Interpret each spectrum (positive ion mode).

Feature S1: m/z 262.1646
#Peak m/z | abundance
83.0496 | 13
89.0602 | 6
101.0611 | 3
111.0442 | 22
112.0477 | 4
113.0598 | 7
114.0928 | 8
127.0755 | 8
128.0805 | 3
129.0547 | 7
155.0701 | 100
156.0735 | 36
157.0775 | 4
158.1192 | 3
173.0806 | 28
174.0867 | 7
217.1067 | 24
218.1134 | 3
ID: Best ion formula, uncertain: C12H24NO5+. This scan alone may not settle the call. Some main peaks are unassigned, so the spectrum may be mixed. Retention time: 2.4 min.

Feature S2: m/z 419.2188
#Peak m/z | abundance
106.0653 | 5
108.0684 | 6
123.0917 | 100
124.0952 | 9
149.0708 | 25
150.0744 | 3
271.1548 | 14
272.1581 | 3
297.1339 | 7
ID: Tentatively Cc1ccc(NC(=O)NC(C)c2ccccn2)cc1NC(=O)NC(C)c1ccccn1 or a related isomer (C23H26N6O2, [M+H]+). Class: Benzene and substituted derivatives. Confidence 0.51. Retention time: 2.5 min.
Fragment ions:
m/z 106.0653 C7H8N+
m/z 123.0917 C7H11N2+
m/z 149.0708 C8H9N2O+
m/z 271.1548 C15H19N4O+
m/z 297.1339 C16H17N4O2+

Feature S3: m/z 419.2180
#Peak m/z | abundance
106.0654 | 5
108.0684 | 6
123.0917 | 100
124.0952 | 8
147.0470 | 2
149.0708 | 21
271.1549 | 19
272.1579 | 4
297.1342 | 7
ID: Tentatively Cc1ccc(NC(=O)NC(C)c2ccccn2)cc1NC(=O)NC(C)c1ccccn1 or a related isomer (C23H26N6O2, [M+H]+). Class: Benzene and substituted derivatives. Confidence 0.51. Retention time: 2.4 min.
Fragment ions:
m/z 106.0654 C7H8N+
m/z 123.0917 C7H11N2+
m/z 149.0708 C8H9N2O+
m/z 271.1549 C15H19N4O+
m/z 297.1342 C16H17N4O2+

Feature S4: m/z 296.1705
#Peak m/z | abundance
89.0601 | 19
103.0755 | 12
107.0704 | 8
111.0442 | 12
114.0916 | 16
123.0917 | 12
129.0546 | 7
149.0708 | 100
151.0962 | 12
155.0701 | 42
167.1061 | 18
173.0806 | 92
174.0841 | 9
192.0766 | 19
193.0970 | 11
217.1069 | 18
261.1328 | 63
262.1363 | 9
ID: The ion is C12H26NO7+. Retention time: 2.2 min.

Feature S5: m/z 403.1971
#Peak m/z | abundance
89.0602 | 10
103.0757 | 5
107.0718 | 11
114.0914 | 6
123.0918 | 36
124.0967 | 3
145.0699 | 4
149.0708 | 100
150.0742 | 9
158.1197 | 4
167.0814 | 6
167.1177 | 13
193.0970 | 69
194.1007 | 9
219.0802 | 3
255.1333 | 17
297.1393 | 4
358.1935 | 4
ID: Low-mass fragments fit 123.0918 C7H11N2+, 89.0602 C4H9O2+. Retention time: 2.2 min.

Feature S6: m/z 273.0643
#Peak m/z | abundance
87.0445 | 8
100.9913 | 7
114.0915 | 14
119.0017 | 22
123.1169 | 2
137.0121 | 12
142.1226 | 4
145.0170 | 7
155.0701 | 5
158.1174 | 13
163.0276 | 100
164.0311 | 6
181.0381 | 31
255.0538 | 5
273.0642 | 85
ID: Low-mass fragments fit 87.0445 C4H7O2+. Tentative formulas, best first: C9H13N4O4S+, score 0.12. Retention time: 1.9 min.

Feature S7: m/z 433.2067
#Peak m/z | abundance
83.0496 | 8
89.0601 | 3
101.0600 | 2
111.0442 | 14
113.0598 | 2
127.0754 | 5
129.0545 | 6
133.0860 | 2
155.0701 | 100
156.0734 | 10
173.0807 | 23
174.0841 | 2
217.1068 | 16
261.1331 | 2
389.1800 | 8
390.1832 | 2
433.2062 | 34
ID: [M+H]+ of C20H32O10; best candidate, uncertain: 1,4,7,14,17,20-hexaoxacyclohexacosane-8,13,21,26-tetrone, O=C1CCCCC(=O)OCCOCCOC(=O)CCCCC(=O)OCCOCCO1. Class: Carboxylic acids and derivatives. Confidence 0.67. Retention time: 2.3 min.
Fragment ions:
m/z 83.0496 C5H7O+
m/z 111.0442 C6H7O2+
m/z 127.0754 C7H11O2+
m/z 129.0545 C6H9O3+
m/z 173.0807 C8H13O4+
m/z 217.1068 C10H17O5+
m/z 389.1800 C18H29O9+ (C2H4O lost)
m/z 433.2062 precursor
Ranked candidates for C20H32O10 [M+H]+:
1,4,7,14,17,20-hexaoxacyclohexacosane-8,13,21,26-tetrone, O=C1CCCCC(=O)OCCOCCOC(=O)CCCCC(=O)OCCOCCO1 (0.67)
something else (0.33)

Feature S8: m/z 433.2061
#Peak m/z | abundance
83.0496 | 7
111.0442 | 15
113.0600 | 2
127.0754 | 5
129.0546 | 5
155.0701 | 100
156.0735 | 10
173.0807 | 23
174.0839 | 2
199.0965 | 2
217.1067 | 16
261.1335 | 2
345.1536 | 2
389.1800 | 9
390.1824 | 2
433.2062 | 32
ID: [M+H]+ of C20H32O10; best candidate, uncertain: 1,4,7,14,17,20-hexaoxacyclohexacosane-8,13,21,26-tetrone, O=C1CCCCC(=O)OCCOCCOC(=O)CCCCC(=O)OCCOCCO1. Class: Carboxylic acids and derivatives. Confidence 0.67. Retention time: 1.9 min.
Fragment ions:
m/z 83.0496 C5H7O+
m/z 111.0442 C6H7O2+
m/z 127.0754 C7H11O2+
m/z 129.0546 C6H9O3+
m/z 173.0807 C8H13O4+
m/z 217.1067 C10H17O5+
m/z 389.1800 C18H29O9+ (C2H4O lost)
m/z 433.2062 precursor
Ranked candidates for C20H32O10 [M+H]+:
1,4,7,14,17,20-hexaoxacyclohexacosane-8,13,21,26-tetrone, O=C1CCCCC(=O)OCCOCCOC(=O)CCCCC(=O)OCCOCCO1 (0.67)
something else (0.33)

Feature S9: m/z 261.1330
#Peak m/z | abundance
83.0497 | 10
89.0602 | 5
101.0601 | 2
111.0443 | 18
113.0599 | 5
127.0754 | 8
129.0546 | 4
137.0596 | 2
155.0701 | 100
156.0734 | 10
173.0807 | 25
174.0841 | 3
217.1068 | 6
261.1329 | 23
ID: Probably not a sample metabolite as such: magnesium adduct ion, MgC12H19N3O2+. Confidence 0.65. Retention time: 2.2 min.

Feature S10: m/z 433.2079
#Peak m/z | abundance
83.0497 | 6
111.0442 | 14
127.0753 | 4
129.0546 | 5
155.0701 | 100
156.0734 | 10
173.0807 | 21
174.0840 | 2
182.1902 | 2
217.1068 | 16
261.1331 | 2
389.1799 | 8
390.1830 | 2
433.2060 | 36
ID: [M+H]+ of C20H32O10; best candidate, uncertain: 1,4,7,14,17,20-hexaoxacyclohexacosane-8,13,21,26-tetrone, O=C1CCCCC(=O)OCCOCCOC(=O)CCCCC(=O)OCCOCCO1. Confidence 0.67. Retention time: 2.5 min.
Fragment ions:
m/z 83.0497 C5H7O+
m/z 111.0442 C6H7O2+
m/z 127.0753 C7H11O2+
m/z 129.0546 C6H9O3+
m/z 173.0807 C8H13O4+
m/z 217.1068 C10H17O5+
m/z 389.1799 C18H29O9+ (C2H4O lost)
m/z 433.2060 precursor
Ranked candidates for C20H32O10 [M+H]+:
1,4,7,14,17,20-hexaoxacyclohexacosane-8,13,21,26-tetrone, O=C1CCCCC(=O)OCCOCCOC(=O)CCCCC(=O)OCCOCCO1 (0.67)
something else (0.33)

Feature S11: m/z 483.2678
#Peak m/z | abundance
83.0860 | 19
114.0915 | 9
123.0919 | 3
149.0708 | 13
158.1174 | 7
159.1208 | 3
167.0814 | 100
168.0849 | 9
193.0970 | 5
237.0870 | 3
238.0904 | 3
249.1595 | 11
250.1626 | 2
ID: Low-mass fragments fit 83.0860 C6H11+. Tentative formulas, best first: C28H39N2O3S+, score 0.15. Retention time: 2.5 min.

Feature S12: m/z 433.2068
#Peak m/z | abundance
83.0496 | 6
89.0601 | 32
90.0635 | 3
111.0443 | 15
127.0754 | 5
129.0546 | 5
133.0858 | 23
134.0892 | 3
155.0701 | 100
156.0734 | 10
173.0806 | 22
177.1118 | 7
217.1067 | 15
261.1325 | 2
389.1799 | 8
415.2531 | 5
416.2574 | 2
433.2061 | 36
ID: Tentatively 1,4,7,14,17,20-hexaoxacyclohexacosane-8,13,21,26-tetrone, O=C1CCCCC(=O)OCCOCCOC(=O)CCCCC(=O)OCCOCCO1 or a related isomer (C20H32O10, [M+H]+). Confidence 0.50. Retention time: 2.2 min.
Fragment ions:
m/z 83.0496 C5H7O+
m/z 89.0601 C4H9O2+
m/z 111.0443 C6H7O2+
m/z 127.0754 C7H11O2+
m/z 129.0546 C6H9O3+
m/z 133.0858 C6H13O3+
m/z 173.0806 C8H13O4+
m/z 177.1118 C8H17O4+
m/z 217.1067 C10H17O5+
m/z 389.1799 C18H29O9+ (C2H4O lost)
m/z 433.2061 precursor
Ranked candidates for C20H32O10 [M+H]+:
1,4,7,14,17,20-hexaoxacyclohexacosane-8,13,21,26-tetrone, O=C1CCCCC(=O)OCCOCCOC(=O)CCCCC(=O)OCCOCCO1 (0.33)
something else (0.67)

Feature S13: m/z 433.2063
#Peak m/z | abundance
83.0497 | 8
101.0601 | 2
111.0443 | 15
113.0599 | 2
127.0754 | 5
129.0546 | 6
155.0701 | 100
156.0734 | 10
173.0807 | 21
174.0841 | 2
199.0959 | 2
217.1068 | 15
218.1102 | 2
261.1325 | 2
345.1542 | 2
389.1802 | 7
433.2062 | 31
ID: [M+H]+ of C20H32O10; best candidate, uncertain: 1,4,7,14,17,20-hexaoxacyclohexacosane-8,13,21,26-tetrone, O=C1CCCCC(=O)OCCOCCOC(=O)CCCCC(=O)OCCOCCO1. Class: Carboxylic acids and derivatives. Confidence 0.67. Retention time: 2.1 min.
Fragment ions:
m/z 83.0497 C5H7O+
m/z 111.0443 C6H7O2+
m/z 127.0754 C7H11O2+
m/z 129.0546 C6H9O3+
m/z 173.0807 C8H13O4+
m/z 217.1068 C10H17O5+
m/z 389.1802 C18H29O9+ (C2H4O lost)
m/z 433.2062 precursor
Ranked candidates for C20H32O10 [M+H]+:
1,4,7,14,17,20-hexaoxacyclohexacosane-8,13,21,26-tetrone, O=C1CCCCC(=O)OCCOCCOC(=O)CCCCC(=O)OCCOCCO1 (0.67)
something else (0.33)

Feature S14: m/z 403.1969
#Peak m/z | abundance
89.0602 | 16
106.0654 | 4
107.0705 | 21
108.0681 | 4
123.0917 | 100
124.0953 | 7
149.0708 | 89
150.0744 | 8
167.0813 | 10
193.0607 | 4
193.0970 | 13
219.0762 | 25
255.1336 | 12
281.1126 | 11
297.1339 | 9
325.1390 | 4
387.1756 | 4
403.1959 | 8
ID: Low-mass fragments fit 123.0917 C7H11N2+, 107.0705 C4H11O3+, 89.0602 C4H9O2+. Tentative formulas, best first: C20H27N4O5+, score 0.23. Retention time: 2.3 min.

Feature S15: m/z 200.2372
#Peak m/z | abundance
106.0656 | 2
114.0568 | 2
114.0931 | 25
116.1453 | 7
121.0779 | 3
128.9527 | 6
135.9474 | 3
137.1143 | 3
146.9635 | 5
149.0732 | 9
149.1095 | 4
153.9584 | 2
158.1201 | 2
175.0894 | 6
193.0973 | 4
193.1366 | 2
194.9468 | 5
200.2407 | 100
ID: No annotation. Retention time: 2.0 min.

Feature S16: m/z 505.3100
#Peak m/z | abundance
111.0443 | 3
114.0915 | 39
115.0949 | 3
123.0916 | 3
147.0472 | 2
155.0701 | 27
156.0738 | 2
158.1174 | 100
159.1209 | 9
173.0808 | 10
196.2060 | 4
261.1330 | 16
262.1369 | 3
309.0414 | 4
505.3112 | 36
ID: Best ion formula, uncertain: C24H45N2O9+. Confidence 0.50. Retention time: 2.6 min.
Fragment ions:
m/z 114.0915 C6H12NO+
m/z 158.1174 C8H16NO2+
m/z 173.0808 C8H13O4+
m/z 196.2060 C13H26N+
m/z 261.1330 C12H21O6+
m/z 505.3112 precursor

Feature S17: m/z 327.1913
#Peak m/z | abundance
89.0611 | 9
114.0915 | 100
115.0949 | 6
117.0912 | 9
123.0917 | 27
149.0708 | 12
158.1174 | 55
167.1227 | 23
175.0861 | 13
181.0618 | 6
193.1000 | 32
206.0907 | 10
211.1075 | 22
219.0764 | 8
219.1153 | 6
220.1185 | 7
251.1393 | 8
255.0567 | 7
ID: Low-mass fragments fit 123.0917 C7H11N2+, 89.0611 C4H9O2+. Tentative formulas, best first: C16H27N2O5+, score 0.37. Retention time: 2.4 min.

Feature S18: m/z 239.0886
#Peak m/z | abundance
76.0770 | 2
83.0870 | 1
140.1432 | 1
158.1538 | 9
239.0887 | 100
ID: The ion is C10H16NaO5+. This ion alone may not settle the call. Retention time: 2.4 min.

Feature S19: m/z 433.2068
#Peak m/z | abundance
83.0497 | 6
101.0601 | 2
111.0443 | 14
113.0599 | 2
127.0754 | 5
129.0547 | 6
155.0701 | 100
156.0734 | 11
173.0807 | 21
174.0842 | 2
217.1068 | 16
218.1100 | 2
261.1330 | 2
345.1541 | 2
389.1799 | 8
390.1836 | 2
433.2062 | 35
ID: [M+H]+ of C20H32O10; best candidate, uncertain: 1,4,7,14,17,20-hexaoxacyclohexacosane-8,13,21,26-tetrone, O=C1CCCCC(=O)OCCOCCOC(=O)CCCCC(=O)OCCOCCO1. Confidence 0.67. Retention time: 2.0 min.
Fragment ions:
m/z 83.0497 C5H7O+
m/z 111.0443 C6H7O2+
m/z 127.0754 C7H11O2+
m/z 129.0547 C6H9O3+
m/z 173.0807 C8H13O4+
m/z 217.1068 C10H17O5+
m/z 389.1799 C18H29O9+ (C2H4O lost)
m/z 433.2062 precursor
Ranked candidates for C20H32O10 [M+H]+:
1,4,7,14,17,20-hexaoxacyclohexacosane-8,13,21,26-tetrone, O=C1CCCCC(=O)OCCOCCOC(=O)CCCCC(=O)OCCOCCO1 (0.67)
something else (0.33)

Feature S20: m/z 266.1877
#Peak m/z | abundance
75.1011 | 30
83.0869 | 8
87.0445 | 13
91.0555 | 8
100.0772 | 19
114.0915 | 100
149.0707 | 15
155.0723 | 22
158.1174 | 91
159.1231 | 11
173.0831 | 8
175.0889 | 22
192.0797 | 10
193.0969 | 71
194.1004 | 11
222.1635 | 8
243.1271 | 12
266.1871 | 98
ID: The ion is C14H24N3O2+. This scan alone may not settle the call. Confidence 0.94. Retention time: 2.0 min.
Fragment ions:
m/z 83.0869 C6H11+
m/z 87.0445 C4H7O2+
m/z 91.0555 C7H7+
m/z 100.0772 C5H10NO+
m/z 114.0915 C6H12NO+
m/z 149.0707 C8H9N2O+
m/z 158.1174 C8H16NO2+
m/z 193.0969 C10H13N2O2+ (C4H11N lost)
m/z 266.1871 precursor

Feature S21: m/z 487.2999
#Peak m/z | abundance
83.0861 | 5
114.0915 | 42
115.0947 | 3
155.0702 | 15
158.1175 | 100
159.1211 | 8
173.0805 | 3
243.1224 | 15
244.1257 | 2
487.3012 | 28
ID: Tentative formulas, best first: C28H43N2O3S+, score 0.21; C24H43N2O8+, score 0.11. Retention time: 2.1 min.

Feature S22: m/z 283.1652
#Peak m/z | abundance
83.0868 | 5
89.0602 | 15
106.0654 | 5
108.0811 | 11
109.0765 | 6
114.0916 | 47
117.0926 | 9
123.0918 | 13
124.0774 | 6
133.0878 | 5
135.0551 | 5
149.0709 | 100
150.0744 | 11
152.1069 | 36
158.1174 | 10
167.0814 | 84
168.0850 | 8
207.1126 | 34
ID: Best ion formula, uncertain: C14H23N2O4+. Confidence 0.63. Retention time: 2.0 min.
Fragment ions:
m/z 83.0868 C6H11+
m/z 106.0654 C7H8N+
m/z 108.0811 C7H10N+
m/z 109.0765 C6H9N2+
m/z 114.0916 C6H12NO+
m/z 117.0926 C6H13O2+
m/z 123.0918 C7H11N2+
m/z 135.0551 C7H7N2O+
m/z 149.0709 C8H9N2O+
m/z 152.1069 C9H14NO+
m/z 158.1174 C8H16NO2+
m/z 167.0814 C8H11N2O2+
m/z 207.1126 C11H15N2O2+ (C3H8O2 lost)

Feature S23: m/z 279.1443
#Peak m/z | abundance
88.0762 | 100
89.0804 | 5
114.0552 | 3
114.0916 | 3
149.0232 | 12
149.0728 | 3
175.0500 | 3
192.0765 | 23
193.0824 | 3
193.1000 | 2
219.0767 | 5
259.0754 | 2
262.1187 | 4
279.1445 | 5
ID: Ion C13H19N4O3+, likely [M+H]+ of C13H18N4O3; structure open. Confidence 0.87. Retention time: 2.0 min.
Fragment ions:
m/z 88.0762 C4H10NO+
m/z 149.0232 C8H5O3+
m/z 192.0765 C9H10N3O2+ (C4H9NO lost)
m/z 219.0767 C11H11N2O3+ (C2H8N2 lost)
m/z 262.1187 C13H16N3O3+ (NH3 lost)
m/z 279.1445 precursor

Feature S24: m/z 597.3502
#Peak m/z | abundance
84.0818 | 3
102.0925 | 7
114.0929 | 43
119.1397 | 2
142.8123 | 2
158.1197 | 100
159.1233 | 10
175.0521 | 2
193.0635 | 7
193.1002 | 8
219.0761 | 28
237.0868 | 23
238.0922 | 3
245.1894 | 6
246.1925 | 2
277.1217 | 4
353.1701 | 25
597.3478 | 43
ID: Low-mass fragments fit 114.0929 C6H12NO+, 102.0925 C5H12NO+. Retention time: 2.3 min.

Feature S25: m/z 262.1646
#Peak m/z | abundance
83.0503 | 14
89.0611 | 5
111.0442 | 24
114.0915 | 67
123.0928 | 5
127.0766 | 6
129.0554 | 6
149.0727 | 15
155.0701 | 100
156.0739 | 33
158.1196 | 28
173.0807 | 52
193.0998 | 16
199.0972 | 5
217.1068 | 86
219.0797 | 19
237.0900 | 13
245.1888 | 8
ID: Ion C12H24NO5+, likely [M+H]+ of C12H23NO5; structure open. Confidence 0.85. Retention time: 2.5 min.
Fragment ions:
m/z 83.0503 C5H7O+
m/z 89.0611 C4H9O2+
m/z 111.0442 C6H7O2+
m/z 114.0915 C6H12NO+
m/z 127.0766 C7H11O2+
m/z 129.0554 C6H9O3+
m/z 173.0807 C8H13O4+ (C4H11NO lost)
m/z 199.0972 C10H15O4+ (C2H9NO lost)
m/z 217.1068 C10H17O5+ (C2H7N lost)

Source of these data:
Species: Homo sapiens
Mass spectrometer: Q Exactive
Study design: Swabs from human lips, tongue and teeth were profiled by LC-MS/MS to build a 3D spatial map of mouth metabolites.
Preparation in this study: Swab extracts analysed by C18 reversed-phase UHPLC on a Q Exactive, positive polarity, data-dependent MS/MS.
Method: C18 RP-UHPLC, Q Exactive, positive mode
Material: mouth swab
Dataset: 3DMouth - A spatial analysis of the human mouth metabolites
